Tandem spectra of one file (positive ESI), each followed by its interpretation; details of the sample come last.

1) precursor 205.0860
57.071  9 (C4H9+), 71.056  12, 71.059  75
74.884  5, 75.079  6, 87.045  100 (C4H7O2+)
133.955  7, 149.023  77 (C8H5O3+ loss of C4H8)
What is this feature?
The ion is C12H13O3+. A better scan would help confirm this. tR 27.9 min.
Ranked candidates for C12H14O4 [M+H-H2O]+: Diethyl phthalate, CCOC(=O)c1ccccc1C(=O)OCC: 0.30 | Monobutyl phthalate, CCCCOC(=O)c1ccccc1C(=O)O: 0.08 | not listed: 0.62

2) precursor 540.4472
89.061  41, 123.061  7, 133.086  58
177.113  13, 239.150  7 (C10H23O6+), 327.201  100 (C14H31O8+)
404.771  8
Annotation?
Tentatively CCCCCCCCCCCCCCOCCOCCOCCOCCOCCOCCOCCO or a related isomer (C28H58O8, [M+NH4]+). Likely class: Organooxygen compounds. tR 27.9 min.
Ranked candidates for C28H58O8 [M+NH4]+: CCCCCCCCCCCCCCOCCOCCOCCOCCOCCOCCOCCO: 0.59 | not listed: 0.41

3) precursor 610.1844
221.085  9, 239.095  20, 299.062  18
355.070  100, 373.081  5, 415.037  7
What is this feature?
Reads as siloxane background ion. tR 27.9 min.

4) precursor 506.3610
264.269  100 (C18H34N+), 390.374  42, 408.386  27
488.351  29 (C26H51NO5P+ loss of H2O)
Best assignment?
Likely the lipid CerP 26:1;O2 (C26H52NO6P, [M+H]+). A better scan would help confirm this. tR 28.0 min.

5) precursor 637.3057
71.955  6, 71.959  12, 204.782  3
260.208  3, 490.089  4, 525.179  16 (C25H35O8P2+)
577.298  4, 581.244  100 (C29H43O8P2+ loss of C4H8), 637.307  73 (C33H51O8P2+ (precursor))
Annotation?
Best ion formula, uncertain: C33H51O8P2+. Another ion of the same compound would help confirm this. tR 28.1 min.

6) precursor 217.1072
80.949  31, 89.060  6 (C4H9O2+), 90.977  10
101.060  4 (C5H9O2+), 111.045  22 (C6H7O2+), 129.055  8 (C6H9O3+ loss of C4H8O2)
155.070  38 (C8H11O3+ loss of C2H6O2), 173.081  81 (C8H13O4+ loss of C2H4O), 199.097  8 (C10H15O4+ loss of H2O)
217.107  100 (C10H17O5+ (precursor))
Identity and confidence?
Ion C10H17O5+, likely [M+H]+ of C10H16O5; structure open. tR 28.1 min.
Ranked candidates: Lactone G (AA-DEG), O=C1CCCCC(=O)OCCOCCO1 as [M+H]+: 0.29 | bis(2-hydroxyethyl) hexanedioate, O=C(CCCCC(=O)OCCO)OCCO as [M+H-H2O]+: 0.05 | not listed: 0.66

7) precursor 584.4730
70.981  100, 87.058  6, 89.060  29 (C4H9O2+)
133.086  41 (C6H13O3+), 177.113  12 (C8H17O4+), 187.925  6
209.842  7, 283.300  8 (C19H39O+), 371.227  43 (C16H35O9+)
502.291  8
Best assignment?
Best ion formula, uncertain: C30H66NO9+. tR 28.1 min.

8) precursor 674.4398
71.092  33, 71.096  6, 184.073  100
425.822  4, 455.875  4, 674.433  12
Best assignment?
Best ion formula, uncertain: C35H65NO9P+. Likely class: Glycerophospholipids. tR 28.2 min.

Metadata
Organism: Mus musculus
Mass spectrometer: Q Exactive
Preparation in this study: Mouse whole brain chloroform lipid extract diluted 3x; reverse phase LC, Q Exactive, positive electrospray, MS/MS with inclusion list at several collision energies.
Material: whole brain
Genotype: wild type
Extract: chloroform lipid extract, 3x diluted
Project: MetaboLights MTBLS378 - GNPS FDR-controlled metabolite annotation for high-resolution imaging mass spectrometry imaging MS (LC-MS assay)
